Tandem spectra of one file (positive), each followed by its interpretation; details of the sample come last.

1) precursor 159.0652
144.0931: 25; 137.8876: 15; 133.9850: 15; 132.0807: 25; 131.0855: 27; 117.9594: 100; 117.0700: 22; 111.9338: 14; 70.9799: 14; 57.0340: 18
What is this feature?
Tentative composition C7H11O4+. This scan alone may not settle the call. Retention time: 181 s.

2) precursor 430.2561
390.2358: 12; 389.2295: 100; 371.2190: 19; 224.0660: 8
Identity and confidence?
Tentative composition C23H37NNaO5+. This ion alone may not settle the call. Confidence 0.87. Retention time: 198 s.
Peak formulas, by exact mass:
- 389.2295 = C21H34NaO5+ loss of C2H3N
- 371.2190 = C21H32NaO4+ loss of C2H5NO

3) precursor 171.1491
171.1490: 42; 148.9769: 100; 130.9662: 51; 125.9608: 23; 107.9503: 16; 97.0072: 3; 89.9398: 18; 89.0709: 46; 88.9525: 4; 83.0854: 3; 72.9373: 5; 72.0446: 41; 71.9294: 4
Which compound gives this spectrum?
Tentative composition C9H19N2O+. Some main peaks are unassigned, so the spectrum may be mixed. Retention time: 195 s.

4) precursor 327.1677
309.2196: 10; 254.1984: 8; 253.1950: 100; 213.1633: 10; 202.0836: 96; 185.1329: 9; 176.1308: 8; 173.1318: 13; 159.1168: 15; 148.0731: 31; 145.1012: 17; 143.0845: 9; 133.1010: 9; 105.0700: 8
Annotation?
Tentative composition C17H24N2NaO3+. This scan alone may not settle the call. Confidence 0.86. Retention time: 198 s.
Peak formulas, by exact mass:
- 213.1633 = C16H21+ loss of CH3N2NaO3
- 202.0836 = C10H13NNaO2+ loss of C7H11NO
- 185.1329 = C14H17+ loss of C3H7N2NaO3
- 173.1318 = C13H17+ loss of C4H7N2NaO3
- 159.1168 = C12H15+ loss of C5H9N2NaO3
- 148.0731 = C7H11NNaO+ loss of C10H13NO2
- 145.1012 = C11H13+ loss of C6H11N2NaO3
- 143.0845 = C11H11+ loss of C6H13N2NaO3
- 133.1010 = C10H13+ loss of C7H11N2NaO3
- 105.0700 = C8H9+

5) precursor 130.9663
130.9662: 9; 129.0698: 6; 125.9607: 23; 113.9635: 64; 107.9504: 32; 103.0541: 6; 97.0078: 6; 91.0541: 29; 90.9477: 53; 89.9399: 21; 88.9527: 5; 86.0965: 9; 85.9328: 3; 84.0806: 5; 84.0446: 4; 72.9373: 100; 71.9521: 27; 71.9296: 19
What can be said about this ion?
Likely inorganic or metal-containing ion. Confidence 0.80. Retention time: 178 s.

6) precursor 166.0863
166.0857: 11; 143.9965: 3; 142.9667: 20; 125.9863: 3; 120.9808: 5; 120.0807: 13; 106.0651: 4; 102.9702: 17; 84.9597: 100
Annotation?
Composition C9H12NO2+; not identified further. Some main peaks are unassigned, so the spectrum may be mixed. Retention time: 182 s.

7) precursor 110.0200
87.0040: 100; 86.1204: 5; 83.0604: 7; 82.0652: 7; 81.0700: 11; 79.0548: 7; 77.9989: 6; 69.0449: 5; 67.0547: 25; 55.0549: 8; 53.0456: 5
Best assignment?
Probably not a sample metabolite as such: magnesium adduct ion, MgC2H4N3O+. This scan alone may not settle the call. Confidence 0.90. Retention time: 189 s.

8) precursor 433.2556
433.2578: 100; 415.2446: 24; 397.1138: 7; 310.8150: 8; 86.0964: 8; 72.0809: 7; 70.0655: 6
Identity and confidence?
Precursor loses H2O to 415.2446. Fragments with one fitting formula: 86.0964 C5H12N+, 72.0809 C4H10N+, 70.0655 C4H8N+. Possible markers: 86.0964 (leucine or isoleucine immonium), 70.0655 (proline immonium). No formula scored well. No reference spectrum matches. Retention time: 186 s.

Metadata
Species: Rattus
Acquired on: Q Exactive
Study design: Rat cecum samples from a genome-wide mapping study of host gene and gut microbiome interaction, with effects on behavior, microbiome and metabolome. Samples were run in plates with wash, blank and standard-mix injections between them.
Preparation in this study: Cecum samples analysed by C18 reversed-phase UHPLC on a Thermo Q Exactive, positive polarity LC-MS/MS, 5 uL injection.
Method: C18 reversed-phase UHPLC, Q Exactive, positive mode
Material: cecum
Dataset: SEED - Rat Cecum
MassIVE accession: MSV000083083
